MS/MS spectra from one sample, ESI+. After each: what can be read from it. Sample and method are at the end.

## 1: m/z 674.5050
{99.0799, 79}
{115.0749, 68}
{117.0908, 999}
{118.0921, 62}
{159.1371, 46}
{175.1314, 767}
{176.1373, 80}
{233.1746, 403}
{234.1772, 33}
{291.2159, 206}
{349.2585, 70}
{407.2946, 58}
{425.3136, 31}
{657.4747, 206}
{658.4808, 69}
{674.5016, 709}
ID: Tentatively PPG (11), CC(O)COC(C)COC(C)COC(C)COC(C)COC(C)COC(C)COC(C)COC(C)COC(C)COC(C)CO (C33H68O12, [M+NH4]+). Likely class: Organooxygen compounds. Retention 4.7 min.
Possible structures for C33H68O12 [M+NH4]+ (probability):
- PPG (11), CC(O)COC(C)COC(C)COC(C)COC(C)COC(C)COC(C)COC(C)COC(C)COC(C)COC(C)CO (0.68)
- not listed (0.32)

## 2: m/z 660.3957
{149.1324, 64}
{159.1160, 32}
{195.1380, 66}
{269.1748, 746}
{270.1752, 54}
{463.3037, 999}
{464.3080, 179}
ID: C33H58NO12+; most likely C33H54O12 as [M+NH4]+. No structure assigned. Retention 4.5 min.

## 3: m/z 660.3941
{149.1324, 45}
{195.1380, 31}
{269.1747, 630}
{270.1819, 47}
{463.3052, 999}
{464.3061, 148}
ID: Fragments: 463.3052 C27H43O6+, 269.1747 C15H25O4+. C33H58NO12+; most likely C33H54O12 as [M+NH4]+. No structure assigned. Retention 4.6 min.

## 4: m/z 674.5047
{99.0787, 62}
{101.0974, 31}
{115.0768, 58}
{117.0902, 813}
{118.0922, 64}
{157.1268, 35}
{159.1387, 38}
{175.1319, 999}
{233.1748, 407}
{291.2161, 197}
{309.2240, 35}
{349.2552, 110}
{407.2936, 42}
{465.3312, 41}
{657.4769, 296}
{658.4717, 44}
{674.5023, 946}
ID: Tentatively PPG (11), CC(O)COC(C)COC(C)COC(C)COC(C)COC(C)COC(C)COC(C)COC(C)COC(C)COC(C)CO or a related isomer (C33H68O12, [M+NH4]+). Likely class: Organooxygen compounds. Retention 4.7 min.
Possible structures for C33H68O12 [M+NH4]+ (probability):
- PPG (11), CC(O)COC(C)COC(C)COC(C)COC(C)COC(C)COC(C)COC(C)COC(C)COC(C)COC(C)CO (0.36)
- not listed (0.64)

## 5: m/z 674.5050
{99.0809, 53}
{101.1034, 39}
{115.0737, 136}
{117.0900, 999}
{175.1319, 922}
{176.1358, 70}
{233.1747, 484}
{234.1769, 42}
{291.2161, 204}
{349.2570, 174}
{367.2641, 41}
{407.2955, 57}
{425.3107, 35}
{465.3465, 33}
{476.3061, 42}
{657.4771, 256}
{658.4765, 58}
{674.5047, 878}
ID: Tentatively PPG (11), CC(O)COC(C)COC(C)COC(C)COC(C)COC(C)COC(C)COC(C)COC(C)COC(C)COC(C)CO or a related isomer (C33H68O12, [M+NH4]+). Likely class: Organooxygen compounds. Retention 4.7 min.
Possible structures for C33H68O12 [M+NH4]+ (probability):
- PPG (11), CC(O)COC(C)COC(C)COC(C)COC(C)COC(C)COC(C)COC(C)COC(C)COC(C)COC(C)CO (0.36)
- not listed (0.64)

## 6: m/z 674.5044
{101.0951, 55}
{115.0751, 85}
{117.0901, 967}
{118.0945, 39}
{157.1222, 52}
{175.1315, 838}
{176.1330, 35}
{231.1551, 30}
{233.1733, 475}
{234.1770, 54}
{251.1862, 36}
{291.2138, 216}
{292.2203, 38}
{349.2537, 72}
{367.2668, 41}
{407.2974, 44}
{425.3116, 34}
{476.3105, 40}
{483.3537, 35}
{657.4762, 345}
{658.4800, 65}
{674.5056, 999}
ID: Tentatively PPG (11), CC(O)COC(C)COC(C)COC(C)COC(C)COC(C)COC(C)COC(C)COC(C)COC(C)COC(C)CO or a related isomer (C33H68O12, [M+NH4]+). Likely class: Organooxygen compounds. Retention 4.7 min.
Possible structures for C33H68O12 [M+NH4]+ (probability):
- PPG (11), CC(O)COC(C)COC(C)COC(C)COC(C)COC(C)COC(C)COC(C)COC(C)COC(C)COC(C)CO (0.36)
- not listed (0.64)

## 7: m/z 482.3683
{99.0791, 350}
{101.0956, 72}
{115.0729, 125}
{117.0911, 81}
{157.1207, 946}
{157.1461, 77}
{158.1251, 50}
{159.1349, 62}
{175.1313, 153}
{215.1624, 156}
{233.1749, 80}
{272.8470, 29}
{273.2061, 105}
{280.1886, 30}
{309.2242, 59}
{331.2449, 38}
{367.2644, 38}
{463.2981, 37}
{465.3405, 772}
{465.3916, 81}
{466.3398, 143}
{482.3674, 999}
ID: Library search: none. Formula: undetermined. Mass differences fit NH3 to 465.3405. By mass alone: 117.0911 C6H13O2+, 101.0956 C6H13O+. Retention 4.5 min.

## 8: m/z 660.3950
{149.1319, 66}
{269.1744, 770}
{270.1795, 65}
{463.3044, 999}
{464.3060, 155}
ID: C33H58NO12+; most likely C33H54O12 as [M+NH4]+. No structure assigned. Retention 4.6 min.

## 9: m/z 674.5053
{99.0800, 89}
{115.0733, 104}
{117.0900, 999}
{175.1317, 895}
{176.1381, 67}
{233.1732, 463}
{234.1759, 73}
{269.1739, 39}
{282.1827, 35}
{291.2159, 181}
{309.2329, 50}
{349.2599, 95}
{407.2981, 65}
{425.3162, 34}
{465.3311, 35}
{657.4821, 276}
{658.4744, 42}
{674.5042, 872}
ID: Tentatively PPG (11), CC(O)COC(C)COC(C)COC(C)COC(C)COC(C)COC(C)COC(C)COC(C)COC(C)COC(C)CO or a related isomer (C33H68O12, [M+NH4]+). Likely class: Organooxygen compounds. Retention 4.6 min.
Possible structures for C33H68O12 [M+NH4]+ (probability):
- PPG (11), CC(O)COC(C)COC(C)COC(C)COC(C)COC(C)COC(C)COC(C)COC(C)COC(C)COC(C)CO (0.36)
- not listed (0.64)

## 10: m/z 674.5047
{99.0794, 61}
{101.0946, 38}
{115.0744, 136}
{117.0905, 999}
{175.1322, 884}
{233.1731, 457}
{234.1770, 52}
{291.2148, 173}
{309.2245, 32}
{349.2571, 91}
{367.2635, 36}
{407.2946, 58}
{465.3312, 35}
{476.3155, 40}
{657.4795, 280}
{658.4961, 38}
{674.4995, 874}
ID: Fragment formulas: 657.4795 C33H69O12+, 349.2571 C18H37O6+, 291.2148 C15H31O5+, 175.1322 C9H19O3+, 117.0905 C6H13O2+, 115.0744 C6H11O2+. Tentatively PPG (11), CC(O)COC(C)COC(C)COC(C)COC(C)COC(C)COC(C)COC(C)COC(C)COC(C)COC(C)CO (C33H68O12, [M+NH4]+). Likely class: Organooxygen compounds. Retention 4.7 min.
Possible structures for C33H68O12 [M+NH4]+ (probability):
- PPG (11), CC(O)COC(C)COC(C)COC(C)COC(C)COC(C)COC(C)COC(C)COC(C)COC(C)COC(C)CO (0.68)
- not listed (0.32)

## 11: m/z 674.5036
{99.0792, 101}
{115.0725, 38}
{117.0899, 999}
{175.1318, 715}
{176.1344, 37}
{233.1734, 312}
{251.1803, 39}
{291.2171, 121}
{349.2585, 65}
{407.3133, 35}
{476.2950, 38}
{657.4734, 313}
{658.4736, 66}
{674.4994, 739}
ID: Tentatively PPG (11), CC(O)COC(C)COC(C)COC(C)COC(C)COC(C)COC(C)COC(C)COC(C)COC(C)COC(C)CO (C33H68O12, [M+NH4]+). Likely class: Organooxygen compounds. This scan alone may not settle the call. Retention 4.7 min.
Possible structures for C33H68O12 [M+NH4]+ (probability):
- PPG (11), CC(O)COC(C)COC(C)COC(C)COC(C)COC(C)COC(C)COC(C)COC(C)COC(C)COC(C)CO (0.66)
- not listed (0.34)

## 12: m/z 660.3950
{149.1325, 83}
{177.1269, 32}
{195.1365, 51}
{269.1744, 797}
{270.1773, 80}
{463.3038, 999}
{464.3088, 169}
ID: C33H58NO12+; most likely C33H54O12 as [M+NH4]+. No structure assigned. Retention 4.5 min.

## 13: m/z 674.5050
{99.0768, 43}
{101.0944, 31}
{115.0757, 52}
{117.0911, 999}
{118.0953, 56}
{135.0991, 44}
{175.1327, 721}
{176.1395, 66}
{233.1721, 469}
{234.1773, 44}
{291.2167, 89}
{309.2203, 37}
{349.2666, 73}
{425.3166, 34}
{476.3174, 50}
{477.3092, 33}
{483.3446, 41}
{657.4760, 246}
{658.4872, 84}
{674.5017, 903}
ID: Tentatively PPG (11), CC(O)COC(C)COC(C)COC(C)COC(C)COC(C)COC(C)COC(C)COC(C)COC(C)COC(C)CO or a related isomer (C33H68O12, [M+NH4]+). Likely class: Organooxygen compounds. Retention 4.6 min.
Possible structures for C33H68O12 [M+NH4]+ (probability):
- PPG (11), CC(O)COC(C)COC(C)COC(C)COC(C)COC(C)COC(C)COC(C)COC(C)COC(C)COC(C)CO (0.45)
- not listed (0.55)

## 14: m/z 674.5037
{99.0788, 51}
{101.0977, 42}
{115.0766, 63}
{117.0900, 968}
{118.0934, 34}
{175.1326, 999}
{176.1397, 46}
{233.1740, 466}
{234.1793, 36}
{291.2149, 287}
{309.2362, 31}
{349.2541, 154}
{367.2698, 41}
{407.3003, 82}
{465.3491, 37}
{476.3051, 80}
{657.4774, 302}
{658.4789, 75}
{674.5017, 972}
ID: Tentatively PPG (11), CC(O)COC(C)COC(C)COC(C)COC(C)COC(C)COC(C)COC(C)COC(C)COC(C)COC(C)CO or a related isomer (C33H68O12, [M+NH4]+). Likely class: Organooxygen compounds. Retention 4.7 min.
Possible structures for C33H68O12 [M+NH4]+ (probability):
- PPG (11), CC(O)COC(C)COC(C)COC(C)COC(C)COC(C)COC(C)COC(C)COC(C)COC(C)COC(C)CO (0.36)
- not listed (0.64)

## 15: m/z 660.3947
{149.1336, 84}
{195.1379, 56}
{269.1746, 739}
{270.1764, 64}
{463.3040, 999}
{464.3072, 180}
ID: Assigned ions: 463.3040 C27H43O6+, 269.1746 C15H25O4+, 195.1379 C12H19O2+. C33H58NO12+; most likely C33H54O12 as [M+NH4]+. No structure assigned. Retention 4.5 min.

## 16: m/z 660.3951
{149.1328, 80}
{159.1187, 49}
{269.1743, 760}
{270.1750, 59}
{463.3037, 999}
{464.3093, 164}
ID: C33H58NO12+; most likely C33H54O12 as [M+NH4]+. No structure assigned. Retention 4.6 min.

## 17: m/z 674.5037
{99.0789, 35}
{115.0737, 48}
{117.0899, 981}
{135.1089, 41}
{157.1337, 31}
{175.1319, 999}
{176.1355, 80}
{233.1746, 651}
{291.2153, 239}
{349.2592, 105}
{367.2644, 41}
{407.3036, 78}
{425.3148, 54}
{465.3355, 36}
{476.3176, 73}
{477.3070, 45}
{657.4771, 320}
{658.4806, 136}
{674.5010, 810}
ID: Tentatively PPG (11), CC(O)COC(C)COC(C)COC(C)COC(C)COC(C)COC(C)COC(C)COC(C)COC(C)COC(C)CO (C33H68O12, [M+NH4]+). Likely class: Organooxygen compounds. This scan alone may not settle the call. Retention 4.6 min.
Possible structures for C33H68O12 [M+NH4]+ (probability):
- PPG (11), CC(O)COC(C)COC(C)COC(C)COC(C)COC(C)COC(C)COC(C)COC(C)COC(C)COC(C)CO (0.66)
- not listed (0.34)

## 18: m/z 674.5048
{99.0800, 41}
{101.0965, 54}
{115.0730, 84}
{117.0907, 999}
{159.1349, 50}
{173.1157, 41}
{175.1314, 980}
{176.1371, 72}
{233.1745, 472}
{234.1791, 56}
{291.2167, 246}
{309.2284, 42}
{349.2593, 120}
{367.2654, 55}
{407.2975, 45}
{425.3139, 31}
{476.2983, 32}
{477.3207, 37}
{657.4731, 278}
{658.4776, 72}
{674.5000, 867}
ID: Tentatively PPG (11), CC(O)COC(C)COC(C)COC(C)COC(C)COC(C)COC(C)COC(C)COC(C)COC(C)COC(C)CO (C33H68O12, [M+NH4]+). Likely class: Organooxygen compounds. This scan alone may not settle the call. Retention 4.7 min.
Possible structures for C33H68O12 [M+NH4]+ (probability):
- PPG (11), CC(O)COC(C)COC(C)COC(C)COC(C)COC(C)COC(C)COC(C)COC(C)COC(C)COC(C)CO (0.66)
- not listed (0.34)

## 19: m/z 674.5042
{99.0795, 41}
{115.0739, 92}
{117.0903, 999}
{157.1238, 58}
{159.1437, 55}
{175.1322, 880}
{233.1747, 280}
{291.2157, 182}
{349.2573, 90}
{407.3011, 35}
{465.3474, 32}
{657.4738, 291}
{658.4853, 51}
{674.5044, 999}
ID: Main product ions: 349.2573 C18H37O6+, 291.2157 C15H31O5+, 233.1747 C12H25O4+, 175.1322 C9H19O3+, 117.0903 C6H13O2+, 99.0795 C6H11O+. Tentatively PPG (11), CC(O)COC(C)COC(C)COC(C)COC(C)COC(C)COC(C)COC(C)COC(C)COC(C)COC(C)CO (C33H68O12, [M+NH4]+). Likely class: Organooxygen compounds. Retention 4.6 min.
Possible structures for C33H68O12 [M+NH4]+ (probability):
- PPG (11), CC(O)COC(C)COC(C)COC(C)COC(C)COC(C)COC(C)COC(C)COC(C)COC(C)COC(C)CO (0.68)
- not listed (0.32)

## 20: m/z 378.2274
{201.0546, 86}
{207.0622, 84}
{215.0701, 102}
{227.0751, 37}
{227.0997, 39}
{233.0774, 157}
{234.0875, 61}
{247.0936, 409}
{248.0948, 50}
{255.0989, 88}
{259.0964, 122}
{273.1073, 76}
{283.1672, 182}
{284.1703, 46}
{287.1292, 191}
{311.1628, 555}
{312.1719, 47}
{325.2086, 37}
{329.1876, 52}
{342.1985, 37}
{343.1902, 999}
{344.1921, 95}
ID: Fragments: 343.1902 C21H27O4+, 311.1628 C20H23O3+, 201.0546 C12H9O3+. Ion formula probably C21H32NO5+. Retention 4.6 min.

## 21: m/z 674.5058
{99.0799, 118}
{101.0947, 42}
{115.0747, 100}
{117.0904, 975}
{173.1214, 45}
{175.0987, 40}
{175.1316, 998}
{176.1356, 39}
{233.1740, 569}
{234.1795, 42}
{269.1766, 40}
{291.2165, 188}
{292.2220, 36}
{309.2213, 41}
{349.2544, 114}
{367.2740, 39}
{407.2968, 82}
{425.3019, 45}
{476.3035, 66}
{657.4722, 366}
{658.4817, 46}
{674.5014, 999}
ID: Fragments: 175.1316 C9H19O3+, 117.0904 C6H13O2+. Tentatively PPG (11), CC(O)COC(C)COC(C)COC(C)COC(C)COC(C)COC(C)COC(C)COC(C)COC(C)COC(C)CO or a related isomer (C33H68O12, [M+NH4]+). Likely class: Organooxygen compounds. Retention 4.7 min.
Possible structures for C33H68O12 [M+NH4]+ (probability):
- PPG (11), CC(O)COC(C)COC(C)COC(C)COC(C)COC(C)COC(C)COC(C)COC(C)COC(C)COC(C)CO (0.36)
- not listed (0.64)

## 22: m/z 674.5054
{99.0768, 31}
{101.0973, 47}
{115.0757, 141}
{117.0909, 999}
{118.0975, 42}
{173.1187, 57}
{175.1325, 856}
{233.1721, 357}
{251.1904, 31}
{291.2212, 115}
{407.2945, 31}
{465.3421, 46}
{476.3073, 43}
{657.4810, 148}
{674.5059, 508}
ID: Tentatively PPG (11), CC(O)COC(C)COC(C)COC(C)COC(C)COC(C)COC(C)COC(C)COC(C)COC(C)COC(C)CO or a related isomer (C33H68O12, [M+NH4]+). Likely class: Organooxygen compounds. This scan alone may not settle the call. Retention 4.6 min.
Possible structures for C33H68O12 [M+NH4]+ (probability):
- PPG (11), CC(O)COC(C)COC(C)COC(C)COC(C)COC(C)COC(C)COC(C)COC(C)COC(C)COC(C)CO (0.32)
- not listed (0.68)

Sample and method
Organism: Euphorbia hirta
MS platform: Maxis II q-TOF
Preparation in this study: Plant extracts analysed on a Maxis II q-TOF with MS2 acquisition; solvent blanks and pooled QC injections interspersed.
Data set: Various plant parts
Keywords: Euphorbia, LC-MS
Repository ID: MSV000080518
